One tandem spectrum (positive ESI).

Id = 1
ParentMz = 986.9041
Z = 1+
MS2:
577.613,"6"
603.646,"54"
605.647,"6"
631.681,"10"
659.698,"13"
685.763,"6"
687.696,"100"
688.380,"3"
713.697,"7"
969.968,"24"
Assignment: Best ion formula, uncertain: C63H120NO6+. Elutes at 73.1 min.

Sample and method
Species: Homo sapiens
Instrument: LTQ Orbitrap Velos
Preparation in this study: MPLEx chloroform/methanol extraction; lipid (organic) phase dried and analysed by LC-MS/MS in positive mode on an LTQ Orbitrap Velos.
Sample metadata: material: Calu-3 2B4 cells; method: lipidomics, positive mode; treatment: MERS-CoV delta35 mutant infection; time: 7 hours
Study: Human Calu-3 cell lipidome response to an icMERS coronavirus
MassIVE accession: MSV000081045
